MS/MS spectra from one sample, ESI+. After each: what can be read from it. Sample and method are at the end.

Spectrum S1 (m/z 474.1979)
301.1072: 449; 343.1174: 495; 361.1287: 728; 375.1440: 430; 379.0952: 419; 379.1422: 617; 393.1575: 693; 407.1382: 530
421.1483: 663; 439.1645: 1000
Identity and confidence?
Ion C21H32NO11+, likely [M+NH4]+ of C21H28O11; structure open. RT = 4.4 min

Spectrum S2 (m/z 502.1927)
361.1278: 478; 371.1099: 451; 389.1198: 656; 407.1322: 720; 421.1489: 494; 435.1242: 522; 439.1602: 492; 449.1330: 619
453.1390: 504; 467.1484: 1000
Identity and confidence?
Ion C22H32NO12+, likely [M+NH4]+ of C22H28O12; structure open. RT = 4.5 min

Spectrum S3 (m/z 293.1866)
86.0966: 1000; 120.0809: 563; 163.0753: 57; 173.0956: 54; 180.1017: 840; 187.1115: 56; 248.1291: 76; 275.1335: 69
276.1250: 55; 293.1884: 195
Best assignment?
[M+H]+ of C16H24N2O3; a weak lead is COC(=O)C(Cc1ccccc1)NC(=O)C(N)CC(C)C or something close to it. Class: Carboxylic acids and derivatives. RT = 4.5 min.
Candidates for C16H24N2O3 [M+H]+, with the chance of each: COC(=O)C(Cc1ccccc1)NC(=O)C(N)CC(C)C 0.39; something else 0.61
Fragment ions: m/z 293.1884 C16H25N2O3+ precursor; m/z 248.1291 C14H18NO3+ loss of C2H7N; m/z 187.1115 C13H15O+; m/z 180.1017 C10H14NO2+; m/z 173.0956 C12H13O+; m/z 163.0753 C10H11O2+; m/z 120.0809 C8H10N+; m/z 86.0966 C5H12N+

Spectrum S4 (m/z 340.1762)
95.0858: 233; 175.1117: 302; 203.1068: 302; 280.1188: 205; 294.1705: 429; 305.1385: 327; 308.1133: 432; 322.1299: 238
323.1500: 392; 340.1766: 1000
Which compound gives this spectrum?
Ion formula C17H26NO6+; adduct and structure open. RT = 4.6 min.
Fragment ions: m/z 340.1766 C17H26NO6+ precursor; m/z 323.1500 C17H23O6+ loss of NH3; m/z 305.1385 C17H21O5+ loss of H2O + NH3; m/z 294.1705 C16H24NO4+ loss of CH2O2; m/z 280.1188 C14H18NO5+ loss of C3H8O; m/z 203.1068 C13H15O2+; m/z 175.1117 C12H15O+; m/z 95.0858 C7H11+

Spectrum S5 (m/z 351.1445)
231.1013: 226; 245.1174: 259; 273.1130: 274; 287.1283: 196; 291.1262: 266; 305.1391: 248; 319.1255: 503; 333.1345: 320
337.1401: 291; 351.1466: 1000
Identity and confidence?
Precursor loses H2O to 333.1345, CH2O2 to 305.1391, CH2O2 + H2O to 287.1283. Formula: undetermined. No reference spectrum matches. RT = 4.9 min

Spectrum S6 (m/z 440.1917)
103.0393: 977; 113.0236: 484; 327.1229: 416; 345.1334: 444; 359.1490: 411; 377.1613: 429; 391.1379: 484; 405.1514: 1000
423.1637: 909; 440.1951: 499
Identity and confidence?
Ion C21H30NO9+, likely [M+NH4]+ of C21H26O9; structure open. RT = 5.3 min.
Fragment ions: m/z 440.1951 C21H30NO9+ precursor; m/z 423.1637 C21H27O9+ loss of NH3; m/z 391.1379 C20H23O8+ loss of CH7NO; m/z 377.1613 C20H25O7+ loss of CH5NO2; m/z 359.1490 C20H23O6+ loss of CH7NO3; m/z 345.1334 C19H21O6+ loss of C2H9NO3; m/z 327.1229 C19H19O5+; m/z 113.0236 C5H5O3+; m/z 103.0393 C4H7O3+

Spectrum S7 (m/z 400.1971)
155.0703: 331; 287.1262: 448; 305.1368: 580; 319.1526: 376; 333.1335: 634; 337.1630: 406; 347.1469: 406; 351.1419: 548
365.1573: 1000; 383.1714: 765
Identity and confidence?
Ion formula probably C19H30NO8+. Another ion of the same compound would help confirm this. RT = 5.7 min

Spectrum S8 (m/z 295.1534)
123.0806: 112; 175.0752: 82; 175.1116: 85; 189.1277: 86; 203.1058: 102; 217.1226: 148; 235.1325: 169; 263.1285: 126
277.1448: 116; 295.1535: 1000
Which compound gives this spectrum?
Ion formula probably C16H23O5+. This scan alone may not settle the call. RT = 6.6 min.
Fragment ions: m/z 295.1535 C16H23O5+ precursor; m/z 277.1448 C16H21O4+ loss of H2O; m/z 263.1285 C15H19O4+ loss of CH4O; m/z 235.1325 C14H19O3+ loss of C2H4O2; m/z 217.1226 C14H17O2+ loss of C2H6O3; m/z 189.1277 C13H17O+; m/z 175.1116 C12H15O+; m/z 175.0752 C11H11O2+

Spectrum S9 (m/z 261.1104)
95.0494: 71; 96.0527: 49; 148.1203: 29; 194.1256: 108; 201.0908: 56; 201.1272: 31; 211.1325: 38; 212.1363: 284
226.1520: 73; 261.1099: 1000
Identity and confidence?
Ion formula probably C13H18NaO4+. This spectrum alone may not be enough to confirm it. RT = 6.7 min

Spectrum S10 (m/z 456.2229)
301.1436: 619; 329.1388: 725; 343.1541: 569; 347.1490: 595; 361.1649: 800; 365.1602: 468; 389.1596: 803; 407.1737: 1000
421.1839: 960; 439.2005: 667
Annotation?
Ion C22H34NO9+, likely [M+NH4]+ of C22H30O9; structure open. RT = 6.9 min.
Fragment ions: m/z 389.1596 C21H25O7+ loss of CH9NO2; m/z 365.1602 C19H25O7+ loss of C3H9NO2; m/z 361.1649 C20H25O6+ loss of C2H9NO3; m/z 347.1490 C19H23O6+; m/z 343.1541 C20H23O5+; m/z 329.1388 C19H21O5+

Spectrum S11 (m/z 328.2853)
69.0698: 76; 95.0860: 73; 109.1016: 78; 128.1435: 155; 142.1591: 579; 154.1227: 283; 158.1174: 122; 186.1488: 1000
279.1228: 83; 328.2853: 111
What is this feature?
Ion formula probably C19H38NO3+. RT = 7.4 min.
Fragment ions: m/z 328.2853 C19H38NO3+ precursor; m/z 186.1488 C10H20NO2+; m/z 158.1174 C8H16NO2+; m/z 154.1227 C9H16NO+; m/z 142.1591 C9H20N+; m/z 128.1435 C8H18N+; m/z 109.1016 C8H13+; m/z 95.0860 C7H11+; m/z 69.0698 C5H9+

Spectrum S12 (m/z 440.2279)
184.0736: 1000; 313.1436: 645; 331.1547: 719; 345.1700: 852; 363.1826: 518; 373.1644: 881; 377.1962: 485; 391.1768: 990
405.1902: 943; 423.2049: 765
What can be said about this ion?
Precursor loses H2O + NH3 to 405.1902. Ranked ion formulas (unconfirmed): C22H34NO8+, score 0.63. The first would be C22H30O8 as [M+NH4]+. Assuming C22H34NO8+: peaks explained: 405.1902 C22H29O7+, 391.1768 C21H27O7+, 377.1962 C21H29O6+, 373.1644 C21H25O6+, 345.1700 C20H25O5+, 331.1547 C19H23O5+, 313.1436 C19H21O4+. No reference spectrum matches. RT = 7.6 min

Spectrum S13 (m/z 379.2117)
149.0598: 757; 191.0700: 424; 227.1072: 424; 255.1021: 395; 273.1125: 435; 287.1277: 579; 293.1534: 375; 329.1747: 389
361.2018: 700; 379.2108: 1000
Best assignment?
Ion C21H31O6+, likely [M+H]+ of C21H30O6; structure open. RT = 7.7 min.
Fragment ions: m/z 379.2108 C21H31O6+ precursor; m/z 361.2018 C21H29O5+ loss of H2O; m/z 329.1747 C20H25O4+ loss of CH6O2; m/z 293.1534 C20H21O2+ loss of CH10O4; m/z 191.0700 C11H11O3+; m/z 149.0598 C9H9O2+

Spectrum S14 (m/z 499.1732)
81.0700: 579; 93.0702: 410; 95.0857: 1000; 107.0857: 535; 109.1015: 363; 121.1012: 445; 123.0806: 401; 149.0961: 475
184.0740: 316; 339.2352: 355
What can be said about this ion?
Ranked ion formulas (unconfirmed): C23H32O10P+, score 0.68. The first would be C23H31O10P as [M+H]+. Assuming C23H32O10P+: assigned ions: 149.0961 C10H13O+, 121.1012 C9H13+, 109.1015 C8H13+, 107.0857 C8H11+, 95.0857 C7H11+, 93.0702 C7H9+, 81.0700 C6H9+. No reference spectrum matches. RT = 8.3 min

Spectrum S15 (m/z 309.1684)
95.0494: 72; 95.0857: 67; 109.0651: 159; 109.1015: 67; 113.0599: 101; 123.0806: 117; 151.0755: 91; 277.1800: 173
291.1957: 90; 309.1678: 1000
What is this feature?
Ion C15H26NaO5+, likely [M+Na]+ of C15H26O5; structure open. Another ion of the same compound would help confirm this. RT = 8.4 min.
Fragment ions: m/z 309.1678 C15H26NaO5+ precursor; m/z 151.0755 C9H11O2+; m/z 113.0599 C6H9O2+; m/z 109.1015 C8H13+; m/z 109.0651 C7H9O+; m/z 95.0857 C7H11+; m/z 95.0494 C6H7O+

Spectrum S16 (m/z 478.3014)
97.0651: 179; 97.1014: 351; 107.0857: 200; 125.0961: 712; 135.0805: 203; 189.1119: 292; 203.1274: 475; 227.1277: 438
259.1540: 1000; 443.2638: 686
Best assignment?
Ion formula probably C23H44NO9+. RT = 9.1 min.
Fragment ions: m/z 443.2638 C23H39O8+ loss of H2O + NH3; m/z 259.1540 C13H23O5+; m/z 227.1277 C12H19O4+; m/z 203.1274 C10H19O4+; m/z 189.1119 C9H17O4+; m/z 135.0805 C9H11O+; m/z 125.0961 C8H13O+; m/z 107.0857 C8H11+; m/z 97.1014 C7H13+; m/z 97.0651 C6H9O+

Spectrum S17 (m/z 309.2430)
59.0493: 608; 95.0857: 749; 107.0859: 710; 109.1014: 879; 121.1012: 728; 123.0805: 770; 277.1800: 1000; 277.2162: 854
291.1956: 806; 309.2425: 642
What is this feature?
Ion formula C19H33O3+; adduct and structure open. RT = 9.2 min.
Fragment ions: m/z 309.2425 C19H33O3+ precursor; m/z 277.2162 C18H29O2+ loss of CH4O; m/z 121.1012 C9H13+; m/z 109.1014 C8H13+; m/z 107.0859 C8H11+; m/z 95.0857 C7H11+; m/z 59.0493 C3H7O+

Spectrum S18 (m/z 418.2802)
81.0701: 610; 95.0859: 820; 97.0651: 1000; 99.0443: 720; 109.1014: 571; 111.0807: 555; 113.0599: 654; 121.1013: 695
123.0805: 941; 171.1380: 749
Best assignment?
Ion C21H40NO7+, likely [M+NH4]+ of C21H36O7; structure open. RT = 9.3 min.
Fragment ions: m/z 171.1380 C10H19O2+; m/z 121.1013 C9H13+; m/z 113.0599 C6H9O2+; m/z 111.0807 C7H11O+; m/z 109.1014 C8H13+; m/z 99.0443 C5H7O2+; m/z 97.0651 C6H9O+; m/z 95.0859 C7H11+; m/z 81.0701 C6H9+

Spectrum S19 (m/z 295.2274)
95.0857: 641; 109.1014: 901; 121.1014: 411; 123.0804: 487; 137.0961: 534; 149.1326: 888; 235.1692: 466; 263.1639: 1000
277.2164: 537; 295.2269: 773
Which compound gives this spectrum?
Ion formula C18H31O3+; adduct and structure open. RT = 9.3 min.
Fragment ions: m/z 295.2269 C18H31O3+ precursor; m/z 277.2164 C18H29O2+ loss of H2O; m/z 235.1692 C15H23O2+ loss of C3H8O; m/z 149.1326 C11H17+; m/z 137.0961 C9H13O+; m/z 121.1014 C9H13+; m/z 109.1014 C8H13+; m/z 95.0857 C7H11+

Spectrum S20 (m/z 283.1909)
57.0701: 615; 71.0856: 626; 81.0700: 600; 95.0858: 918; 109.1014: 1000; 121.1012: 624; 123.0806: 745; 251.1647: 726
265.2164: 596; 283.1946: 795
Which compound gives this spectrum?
Precursor loses CH4O to 251.1647. Ranked ion formulas (unconfirmed): C16H27O4+, score 0.84. The first would be C16H26O4 as [M+H]+. Assuming C16H27O4+: assigned ions: 251.1647 C15H23O3+, 121.1012 C9H13+, 109.1014 C8H13+, 95.0858 C7H11+, 81.0700 C6H9+, 71.0856 C5H11+, 57.0701 C4H9+. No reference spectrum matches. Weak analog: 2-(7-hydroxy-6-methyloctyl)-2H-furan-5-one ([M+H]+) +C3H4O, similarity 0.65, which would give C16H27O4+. RT = 9.3 min

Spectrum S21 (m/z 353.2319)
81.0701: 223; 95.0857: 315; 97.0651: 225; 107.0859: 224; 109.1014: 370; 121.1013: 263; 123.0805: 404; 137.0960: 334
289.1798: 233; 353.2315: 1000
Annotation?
Ion formula probably C20H33O5+. This scan alone may not settle the call. RT = 9.7 min.
Fragment ions: m/z 353.2315 C20H33O5+ precursor; m/z 289.1798 C18H25O3+ loss of C2H8O2; m/z 137.0960 C9H13O+; m/z 121.1013 C9H13+; m/z 109.1014 C8H13+; m/z 107.0859 C8H11+; m/z 97.0651 C6H9O+; m/z 95.0857 C7H11+; m/z 81.0701 C6H9+

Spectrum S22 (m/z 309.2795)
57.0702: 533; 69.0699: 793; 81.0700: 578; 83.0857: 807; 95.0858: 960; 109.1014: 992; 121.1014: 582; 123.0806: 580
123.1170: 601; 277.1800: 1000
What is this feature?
Ion formula C20H37O2+; adduct and structure open. Class: Fatty Acyls. RT = 9.7 min.
Fragment ions: m/z 123.1170 C9H15+; m/z 121.1014 C9H13+; m/z 109.1014 C8H13+; m/z 95.0858 C7H11+; m/z 83.0857 C6H11+; m/z 81.0700 C6H9+; m/z 69.0699 C5H9+; m/z 57.0702 C4H9+

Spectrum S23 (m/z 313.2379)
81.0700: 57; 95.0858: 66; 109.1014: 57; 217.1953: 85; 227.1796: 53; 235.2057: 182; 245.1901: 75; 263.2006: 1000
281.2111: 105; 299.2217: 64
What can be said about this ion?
A weak lead: FA 17:2;O2 methyl ester, C18H32O4, [M+H]+. RT = 9.8 min.
Fragment ions: m/z 299.2217 C17H31O4+ loss of CH2; m/z 281.2111 C17H29O3+ loss of CH4O; m/z 263.2006 C17H27O2+ loss of CH6O2; m/z 245.1901 C17H25O+ loss of CH8O3; m/z 235.2057 C16H27O+ loss of C2H6O3; m/z 227.1796 C17H23+ loss of CH10O4; m/z 217.1953 C16H25+ loss of C2H8O4; m/z 109.1014 C8H13+; m/z 95.0858 C7H11+; m/z 81.0700 C6H9+

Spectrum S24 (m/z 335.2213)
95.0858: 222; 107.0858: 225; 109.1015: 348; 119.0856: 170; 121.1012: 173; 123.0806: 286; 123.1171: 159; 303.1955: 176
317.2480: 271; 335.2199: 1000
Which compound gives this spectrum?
Precursor loses CH4O to 303.1955. Fragments with one fitting formula: 123.1171 C9H15+, 121.1012 C9H13+, 119.0856 C9H11+, 109.1015 C8H13+, 107.0858 C8H11+, 95.0858 C7H11+. Formula: undetermined. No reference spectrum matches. RT = 9.8 min

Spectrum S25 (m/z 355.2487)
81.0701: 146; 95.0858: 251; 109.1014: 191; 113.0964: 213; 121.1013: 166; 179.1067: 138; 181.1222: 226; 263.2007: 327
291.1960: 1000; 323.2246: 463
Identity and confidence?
Ion C20H35O5+, likely [M+H]+ of C20H34O5; structure open. RT = 10.2 min.
Fragment ions: m/z 291.1960 C18H27O3+ loss of C2H8O2; m/z 263.2007 C17H27O2+ loss of C3H8O3; m/z 181.1222 C11H17O2+; m/z 179.1067 C11H15O2+; m/z 121.1013 C9H13+; m/z 113.0964 C7H13O+; m/z 109.1014 C8H13+; m/z 95.0858 C7H11+; m/z 81.0701 C6H9+

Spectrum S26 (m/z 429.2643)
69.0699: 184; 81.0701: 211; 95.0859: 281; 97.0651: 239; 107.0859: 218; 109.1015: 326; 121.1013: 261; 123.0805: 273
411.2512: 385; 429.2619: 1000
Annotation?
Fragments with one fitting formula: 121.1013 C9H13+, 109.1015 C8H13+, 107.0859 C8H11+, 97.0651 C6H9O+, 95.0859 C7H11+, 81.0701 C6H9+, 69.0699 C5H9+. Formula: undetermined. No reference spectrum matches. RT = 10.4 min

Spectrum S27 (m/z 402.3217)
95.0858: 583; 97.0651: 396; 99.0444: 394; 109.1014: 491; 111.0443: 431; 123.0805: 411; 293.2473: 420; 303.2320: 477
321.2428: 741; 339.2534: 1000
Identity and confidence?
Ion C22H44NO5+, likely [M+NH4]+ of C22H40O5; structure open. RT = 10.8 min.
Fragment ions: m/z 339.2534 C20H35O4+ loss of C2H9NO; m/z 321.2428 C20H33O3+ loss of C2H11NO2; m/z 303.2320 C20H31O2+ loss of C2H13NO3; m/z 293.2473 C19H33O2+; m/z 111.0443 C6H7O2+; m/z 109.1014 C8H13+; m/z 99.0444 C5H7O2+; m/z 97.0651 C6H9O+; m/z 95.0858 C7H11+

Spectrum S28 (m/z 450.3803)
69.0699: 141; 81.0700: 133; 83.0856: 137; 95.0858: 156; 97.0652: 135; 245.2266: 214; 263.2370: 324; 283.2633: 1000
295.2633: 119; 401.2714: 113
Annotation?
Fragments with one fitting formula: 97.0652 C6H9O+, 95.0858 C7H11+, 83.0856 C6H11+, 81.0700 C6H9+, 69.0699 C5H9+. Ranked ion formulas (unconfirmed): C24H52NO6+, score 0.15. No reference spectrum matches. RT = 11.1 min

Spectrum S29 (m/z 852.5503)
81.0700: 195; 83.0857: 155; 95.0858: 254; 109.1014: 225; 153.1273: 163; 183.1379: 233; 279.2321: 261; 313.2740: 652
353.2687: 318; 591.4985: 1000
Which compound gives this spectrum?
Fragments with one fitting formula: 153.1273 C10H17O+, 109.1014 C8H13+, 95.0858 C7H11+, 83.0857 C6H11+, 81.0700 C6H9+. Formula: undetermined. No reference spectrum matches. RT = 11.3 min

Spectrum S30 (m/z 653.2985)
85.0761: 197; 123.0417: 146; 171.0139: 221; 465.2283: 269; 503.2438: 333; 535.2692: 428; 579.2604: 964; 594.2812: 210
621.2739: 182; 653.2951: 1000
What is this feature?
Fragments with one fitting formula: 85.0761 C4H9N2+. Formula: undetermined. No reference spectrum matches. RT = 11.5 min

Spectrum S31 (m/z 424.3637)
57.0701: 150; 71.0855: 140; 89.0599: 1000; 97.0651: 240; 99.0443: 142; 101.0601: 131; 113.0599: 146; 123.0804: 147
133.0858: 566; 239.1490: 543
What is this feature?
[M+NH4]+ of C22H46O6; a weak lead is Laureth-5, CCCCCCCCCCCCOCCOCCOCCOCCOCCO or something close to it. Class: Organooxygen compounds. RT = 13.0 min.
Candidates for C22H46O6 [M+NH4]+, with the chance of each: Laureth-5, CCCCCCCCCCCCOCCOCCOCCOCCOCCO 0.54; something else 0.46
Fragment ions: m/z 239.1490 C10H23O6+; m/z 113.0599 C6H9O2+; m/z 101.0601 C5H9O2+; m/z 99.0443 C5H7O2+; m/z 97.0651 C6H9O+; m/z 71.0855 C5H11+; m/z 57.0701 C4H9+

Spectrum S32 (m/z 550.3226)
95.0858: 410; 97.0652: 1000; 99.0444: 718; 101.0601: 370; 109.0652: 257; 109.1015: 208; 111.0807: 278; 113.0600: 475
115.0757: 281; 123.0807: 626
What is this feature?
Ranked ion formulas (unconfirmed): C26H48NO11+, score 0.84. The first would be C26H44O11 as [M+NH4]+. Assuming C26H48NO11+: fragments: 115.0757 C6H11O2+, 113.0600 C6H9O2+, 111.0807 C7H11O+, 109.1015 C8H13+, 109.0652 C7H9O+, 101.0601 C5H9O2+, 99.0444 C5H7O2+, 97.0652 C6H9O+, 95.0858 C7H11+. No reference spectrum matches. RT = 13.6 min

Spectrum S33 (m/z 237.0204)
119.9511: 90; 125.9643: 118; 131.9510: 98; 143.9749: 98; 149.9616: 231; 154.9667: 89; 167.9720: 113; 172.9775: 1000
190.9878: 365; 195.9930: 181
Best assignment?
Reads as inorganic or metal-containing ion. RT = 14.0 min

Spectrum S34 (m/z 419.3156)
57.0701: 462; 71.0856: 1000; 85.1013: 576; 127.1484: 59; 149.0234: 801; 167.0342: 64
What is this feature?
Ion C26H43O4+, likely [M+H]+ of C26H42O4; structure open. Class: Benzene and substituted derivatives. RT = 16.1 min.
Candidates for C26H42O4 [M+H]+, with the chance of each: Diisononyl phthalate, CC(C)CCCCCCOC(=O)c1ccccc1C(=O)OCCCCCCC(C)C 0.30; Bis(3,5,5-trimethylhexyl) phthalate, CC(CCOC(=O)c1ccccc1C(=O)OCCC(C)CC(C)(C)C)CC(C)(C)C 0.05; bis(2,4-dimethylheptyl) benzene-1,2-dicarboxylate, CCCC(C)CC(C)COC(=O)c1ccccc1C(=O)OCC(C)CC(C)CCC 0.03; something else 0.62
Fragment ions: m/z 167.0342 C8H7O4+; m/z 149.0234 C8H5O3+; m/z 127.1484 C9H19+; m/z 85.1013 C6H13+; m/z 71.0856 C5H11+; m/z 57.0701 C4H9+

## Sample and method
Listed for the study as a whole: environmental samples, Synechococcus
Instrument: Q Exactive
Material: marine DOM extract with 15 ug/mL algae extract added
Method: positive mode, Q Exactive, MS2 DDA
Dataset: DOM LCMS Interlab Ring Trial - Lab 2
Keywords: Interlab DOM LCMS ring trial
